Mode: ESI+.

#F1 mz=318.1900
102.0913 / 100
99.0441 / 95 "C5H7O2+"
157.0857 / 55 "C8H13O3+"
103.0945 / 42
97.0648 / 35 "C6H9O+"
115.0753 / 29 "C6H11O2+"
123.1167 / 27 "C9H15+"
124.1200 / 27
101.0599 / 12 "C5H9O2+"
123.0805 / 7 "C8H11O+"
95.0855 / 7 "C7H11+"
113.0599 / 6 "C6H9O2+"
109.0653 / 6 "C7H9O+"
104.0954 / 5
111.0440 / 5 "C6H7O2+"
184.1703 / 5 "C11H22NO+"
145.0495 / 4 "C6H9O4+"
169.0865 / 4 "C9H13O3+"
115.0386 / 4 "C5H7O3+"
203.0912 / 4 "C9H15O5+"
301.1625 / 4 "C15H25O6+ loss of NH3"
128.1065 / 4
Result: Best ion formula, uncertain: C15H28NO6+. tR 277 s.

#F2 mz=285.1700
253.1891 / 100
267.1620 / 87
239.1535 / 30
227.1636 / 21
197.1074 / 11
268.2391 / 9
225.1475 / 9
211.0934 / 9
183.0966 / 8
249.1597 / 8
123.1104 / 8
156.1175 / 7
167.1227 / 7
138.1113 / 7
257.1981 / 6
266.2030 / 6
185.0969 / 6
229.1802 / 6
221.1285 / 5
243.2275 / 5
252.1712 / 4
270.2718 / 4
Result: Best ion formula, uncertain: C15H25O5+. Much of the strong signal is not assigned to this ion. tR 273 s.

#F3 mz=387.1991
387.1990 / 100 "precursor"
255.1199 / 29 "C11H20NaO5+"
195.0988 / 27 "C9H16NaO3+"
183.0625 / 23 "C7H12NaO4+"
313.1620 / 22
181.0833 / 16 "C8H14NaO3+"
123.0416 / 8 "C5H8NaO2+"
137.0572 / 6 "C6H10NaO2+"
253.1407 / 5 "C12H22NaO4+"
197.0781 / 4 "C8H14NaO4+"
138.0650 / 4
239.1252 / 4 "C11H20NaO4+"
255.1567 / 3 "C12H24NaO4+"
139.0729 / 2 "C6H12NaO2+"
237.1462 / 1 "C12H22NaO3+"
125.0208 / 1 "C4H6NaO3+"
327.2141 / 1
152.0807 / 1
95.0467 / 1 "C4H8NaO+"
197.1147 / 1 "C9H18NaO3+"
165.0521 / 1
297.1314 / 1
Result: Ion C17H32NaO8+, likely [M+Na]+ of C17H32O8; structure open. tR 262 s.

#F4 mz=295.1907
123.0804 / 100 "C8H11O+"
99.0441 / 97 "C5H7O2+"
137.0961 / 94 "C9H13O+"
221.1149 / 73
237.1098 / 73
109.1012 / 70 "C8H13+"
95.0856 / 68 "C7H11+"
159.1169 / 66 "C12H15+"
237.1458 / 60
235.0959 / 56
277.1417 / 48
265.1764 / 40
97.0649 / 38 "C6H9O+"
135.1167 / 35 "C10H15+"
119.0856 / 34 "C9H11+"
272.0791 / 32
277.1754 / 28
179.1071 / 26 "C11H15O2+"
107.0855 / 24 "C8H11+"
263.1588 / 24
177.1269 / 23 "C12H17O+"
151.0729 / 22
Result: Ion C17H27O4+, likely [M+H]+ of C17H26O4; structure open. tR 272 s.

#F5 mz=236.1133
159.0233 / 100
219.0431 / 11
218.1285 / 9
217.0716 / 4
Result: Best ion formula, uncertain: C9H18NO6+. A better scan would help confirm this. Much of the strong signal is not assigned to this ion. tR 280 s.

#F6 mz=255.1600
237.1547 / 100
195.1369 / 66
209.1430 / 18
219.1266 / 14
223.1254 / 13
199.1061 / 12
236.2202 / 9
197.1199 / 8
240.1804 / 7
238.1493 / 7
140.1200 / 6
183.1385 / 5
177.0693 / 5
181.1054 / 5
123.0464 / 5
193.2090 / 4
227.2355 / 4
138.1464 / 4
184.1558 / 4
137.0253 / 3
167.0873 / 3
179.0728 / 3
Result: Composition C14H23O4+; not identified further. A better scan would help confirm this. Much of the strong signal is not assigned to this ion. tR 307 s.

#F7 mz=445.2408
195.0987 / 100 "C9H16NaO3+"
181.0833 / 88 "C8H14NaO3+"
253.1407 / 81 "C12H22NaO4+"
445.2395 / 59 "precursor"
313.1617 / 59 "C14H26NaO6+"
239.1251 / 44 "C11H20NaO4+"
371.2037 / 44
183.0625 / 36 "C7H12NaO4+"
123.0415 / 27 "C5H8NaO2+"
237.1456 / 26 "C12H22NaO3+"
137.0571 / 23 "C6H10NaO2+"
311.1823 / 16 "C15H28NaO5+"
255.1198 / 16 "C11H20NaO5+"
297.1668 / 15 "C14H26NaO5+"
139.0728 / 15 "C6H12NaO2+"
197.0780 / 9 "C8H14NaO4+"
179.1039 / 8 "C9H16NaO2+"
138.0650 / 6
193.1195 / 6 "C10H18NaO2+"
140.0806 / 6
151.0727 / 6 "C7H12NaO2+"
237.1096 / 5 "C11H18NaO4+"
Result: Best ion formula, uncertain: C20H38NaO9+. tR 253 s.

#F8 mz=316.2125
316.2118 / 100 "precursor"
102.0915 / 61 "C5H12NO+"
123.1169 / 18 "C9H15+"
184.1695 / 3 "C11H22NO+"
128.1071 / 3 "C7H14NO+"
115.0390 / 2
163.0726 / 2
164.0771 / 2
133.0495 / 1
Result: Ion C16H30NO5+, likely [M+H]+ of C16H29NO5; structure open. Likely class: Fatty Acyls. tR 275 s.
Possible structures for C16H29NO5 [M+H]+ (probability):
- COC(=O)CCC(=O)OCCN1C(C)(C)CC(O)CC1(C)C: 11%
- CC1(C)CC(OC(=O)CCCC(=O)O)CC(C)(C)N1CCO (in silico): 3%
- COC(=O)CCC(=O)OC1CC(C)(C)N(CCO)C(C)(C)C1 (in silico): 3%
- something else: 83%

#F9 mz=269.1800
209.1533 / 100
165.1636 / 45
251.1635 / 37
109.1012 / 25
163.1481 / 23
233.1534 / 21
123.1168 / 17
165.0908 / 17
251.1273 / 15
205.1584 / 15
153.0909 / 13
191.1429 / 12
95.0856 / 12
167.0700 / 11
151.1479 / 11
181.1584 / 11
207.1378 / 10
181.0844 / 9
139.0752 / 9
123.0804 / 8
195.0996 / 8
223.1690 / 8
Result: Small ions: 165.1636 C12H21+, 163.1481 C12H19+, 151.1479 C11H19+, 123.1168 C9H15+, 109.1012 C8H13+, 95.0856 C7H11+. tR 260 s.

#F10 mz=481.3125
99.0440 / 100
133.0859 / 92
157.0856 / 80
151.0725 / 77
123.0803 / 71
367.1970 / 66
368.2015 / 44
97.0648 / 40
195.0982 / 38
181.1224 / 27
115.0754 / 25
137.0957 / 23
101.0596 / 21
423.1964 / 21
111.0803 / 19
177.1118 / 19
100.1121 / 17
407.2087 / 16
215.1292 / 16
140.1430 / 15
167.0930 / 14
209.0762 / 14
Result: Small ions: 140.1430 C9H18N+, 100.1121 C6H14N+. tR 254 s.

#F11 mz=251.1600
151.0726 / 100 "C4H11N2O4+"
251.1619 / 88 "precursor"
123.0804 / 25 "C8H11O+"
233.1515 / 20 "C10H21N2O4+ loss of H2O"
149.0596 / 11
233.1171 / 9
191.1430 / 9
147.1168 / 7
187.1479 / 7
221.1507 / 7 "C9H21N2O4+ loss of CH2O"
205.1219 / 6
111.0441 / 6 "C6H7O2+"
159.1168 / 6
113.0597 / 5 "C6H9O2+"
137.0960 / 5 "C9H13O+"
121.1012 / 5 "C9H13+"
193.1222 / 4
215.1430 / 4
119.0491 / 4
175.1116 / 4
119.0855 / 4
133.1010 / 3
Result: Best ion formula, uncertain: C10H23N2O5+. This spectrum alone may not be enough to confirm it. tR 301 s.

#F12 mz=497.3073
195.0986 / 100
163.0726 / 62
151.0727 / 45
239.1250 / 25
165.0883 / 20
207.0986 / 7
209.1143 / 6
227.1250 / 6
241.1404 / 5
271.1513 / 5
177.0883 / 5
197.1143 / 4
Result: Candidate ion formulas, none certain: C25H46NaO8+ (score 0.28, explains 100%). tR 259 s.

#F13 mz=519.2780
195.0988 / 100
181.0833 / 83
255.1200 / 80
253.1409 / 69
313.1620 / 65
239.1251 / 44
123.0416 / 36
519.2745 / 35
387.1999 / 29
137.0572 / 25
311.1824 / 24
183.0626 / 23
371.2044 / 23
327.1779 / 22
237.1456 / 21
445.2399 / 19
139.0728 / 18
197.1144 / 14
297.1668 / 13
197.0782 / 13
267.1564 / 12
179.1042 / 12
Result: Candidate ion formulas, none certain: C23H44NaO11+ (score 0.08, explains 100%). tR 287 s.

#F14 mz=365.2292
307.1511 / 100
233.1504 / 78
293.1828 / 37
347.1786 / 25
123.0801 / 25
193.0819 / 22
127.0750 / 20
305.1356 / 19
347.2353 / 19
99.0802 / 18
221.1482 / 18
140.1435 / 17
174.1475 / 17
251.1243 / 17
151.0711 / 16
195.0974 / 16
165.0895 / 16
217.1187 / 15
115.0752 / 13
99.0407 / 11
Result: Best ion formula, uncertain: C21H33O5+. This spectrum alone may not be enough to confirm it. tR 257 s.

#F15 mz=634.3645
133.0858 / 100 "C6H13O3+"
177.1118 / 17 "C8H17O4+"
133.0495 / 12 "C5H9O4+"
131.0702 / 11 "C6H11O3+"
117.0910 / 6 "C6H13O2+"
634.3660 / 5 "precursor"
221.1018 / 5 "C9H17O6+"
175.0962 / 5 "C8H15O4+"
115.0754 / 4 "C6H11O2+"
113.0598 / 3
159.1016 / 3
177.0755 / 3
221.1376 / 2
Result: Ion C27H56NO15+, likely [M+NH4]+ of C27H52O15; structure open. tR 269 s.
Possible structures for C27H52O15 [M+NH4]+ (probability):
- C=COCCOCCOCCOCCOCCOCCOCCOCCOCCOCCOCCOCCOC(=O)O (in silico): 9%
- CC(=O)OCCOCCOCCOCCOCCOCCOCCOCCOCCOCCOCCOCCC(=O)O: 3%
- C=COC(=O)OCCOCCOCCOCCOCCOCCOCCOCCOCCOCCOCCOCCO (in silico): 3%
- something else: 85%

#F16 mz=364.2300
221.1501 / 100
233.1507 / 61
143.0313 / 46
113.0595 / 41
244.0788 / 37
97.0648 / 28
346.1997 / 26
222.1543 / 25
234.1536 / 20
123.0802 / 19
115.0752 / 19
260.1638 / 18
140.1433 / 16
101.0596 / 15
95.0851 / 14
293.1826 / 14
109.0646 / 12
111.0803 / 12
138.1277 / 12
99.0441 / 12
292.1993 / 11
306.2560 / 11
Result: Small ions: 140.1433 C9H18N+, 138.1277 C9H16N+. tR 294 s.

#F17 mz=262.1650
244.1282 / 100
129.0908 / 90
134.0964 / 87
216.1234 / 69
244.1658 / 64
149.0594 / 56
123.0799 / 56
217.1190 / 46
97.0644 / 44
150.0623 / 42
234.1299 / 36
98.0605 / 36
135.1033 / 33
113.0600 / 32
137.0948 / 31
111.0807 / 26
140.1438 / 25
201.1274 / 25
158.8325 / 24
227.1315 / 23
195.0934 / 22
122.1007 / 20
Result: Mass differences fit C2H6O to 216.1234. Candidate ion formulas, none certain: C12H24NO5+ (score 0.59, explains 69%). Assuming C12H24NO5+: peaks explained: 216.1234 C10H18NO4+, 149.0594 C9H9O2+, 137.0948 C9H13O+, 129.0908 C7H13O2+, 123.0799 C8H11O+, 113.0600 C6H9O2+, 111.0807 C7H11O+, 97.0644 C6H9O+. tR 264 s.

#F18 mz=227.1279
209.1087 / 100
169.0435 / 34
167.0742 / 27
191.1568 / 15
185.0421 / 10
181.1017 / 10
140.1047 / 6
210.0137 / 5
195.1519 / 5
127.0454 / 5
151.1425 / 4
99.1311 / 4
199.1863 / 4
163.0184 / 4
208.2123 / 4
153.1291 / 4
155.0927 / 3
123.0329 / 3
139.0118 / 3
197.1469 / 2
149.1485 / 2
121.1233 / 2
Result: Composition C12H19O4+; not identified further. A better scan would help confirm this. Much of the strong signal is not assigned to this ion. tR 291 s.

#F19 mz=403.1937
403.1972 / 100 "precursor"
255.1199 / 82 "C11H20NaO5+"
197.0780 / 63 "C8H14NaO4+"
123.0415 / 50 "C5H8NaO2+"
329.1571 / 50
137.0571 / 45 "C6H10NaO2+"
195.0988 / 30 "C9H16NaO3+"
211.0936 / 26 "C9H16NaO4+"
183.0625 / 26 "C7H12NaO4+"
271.1140 / 25 "C11H20NaO6+"
181.0833 / 24 "C8H14NaO3+"
197.1144 / 18 "C9H18NaO3+"
139.0727 / 10 "C6H12NaO2+"
151.0728 / 9 "C7H12NaO2+"
271.1509 / 9 "C12H24NaO5+"
211.1301 / 9 "C10H20NaO3+"
138.0651 / 7
179.0676 / 7 "C8H12NaO3+"
269.1354 / 6 "C12H22NaO5+"
237.1096 / 6 "C11H18NaO4+"
313.1619 / 6
179.1039 / 5 "C9H16NaO2+"
Result: Ion C17H32NaO9+, likely [M+Na]+ of C17H32O9; structure open. tR 263 s.

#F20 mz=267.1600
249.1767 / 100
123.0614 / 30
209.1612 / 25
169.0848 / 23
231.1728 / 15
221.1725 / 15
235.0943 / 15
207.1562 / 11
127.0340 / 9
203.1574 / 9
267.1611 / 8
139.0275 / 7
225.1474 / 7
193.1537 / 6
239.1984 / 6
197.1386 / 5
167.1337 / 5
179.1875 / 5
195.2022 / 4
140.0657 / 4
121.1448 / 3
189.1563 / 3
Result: Composition C15H23O4+; not identified further. A better scan would help confirm this. Much of the strong signal is not assigned to this ion. tR 299 s.

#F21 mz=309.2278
117.0909 / 100 "C6H13O2+"
251.1253 / 31
123.0804 / 19 "C8H11O+"
175.1327 / 16 "C9H19O3+"
291.1566 / 14
221.1507 / 13
221.1145 / 9
137.0957 / 8 "C9H13O+"
113.0596 / 7 "C6H9O2+"
115.0754 / 6 "C6H11O2+"
263.1629 / 6
251.0890 / 6
123.1167 / 6 "C9H15+"
181.0850 / 6
249.1097 / 6
195.0998 / 5
121.1011 / 5 "C9H13+"
249.1468 / 5
231.1365 / 5
140.1433 / 5
165.0912 / 5 "C10H13O2+"
193.0831 / 5
Result: Ion C15H33O6+, likely [M+H]+ of C15H32O6; structure open. tR 286 s.

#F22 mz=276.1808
131.0700 / 100 "C6H11O3+"
230.1379 / 88 "C11H20NO4+ loss of C2H6O"
143.1064 / 73 "C8H15O2+"
258.1455 / 71
213.1113 / 55 "C11H17O4+ loss of C2H9NO"
111.0806 / 44 "C7H11O+"
132.1017 / 43
185.1168 / 38 "C10H17O3+ loss of C3H9NO2"
113.0600 / 36 "C6H9O2+"
149.0591 / 31 "C9H9O2+"
97.0649 / 26 "C6H9O+"
221.1496 / 21
125.0964 / 21 "C8H13O+"
123.0801 / 20 "C8H11O+"
258.1817 / 20
248.1454 / 20
109.0643 / 19 "C7H9O+"
259.1149 / 18
272.1881 / 18
212.1286 / 18 "C11H18NO3+ loss of C2H8O2"
115.0755 / 17 "C6H11O2+"
127.0395 / 17 "C6H7O3+"
Result: Best ion formula, uncertain: C13H26NO5+. This spectrum alone may not be enough to confirm it. tR 297 s.

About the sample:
Source: Homo sapiens
MS platform: LTQ Orbitrap Velos
Time: 24 h
Method: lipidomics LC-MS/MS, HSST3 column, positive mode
Material: primary lung fibroblasts
Treatment: mock infection (control)
Project: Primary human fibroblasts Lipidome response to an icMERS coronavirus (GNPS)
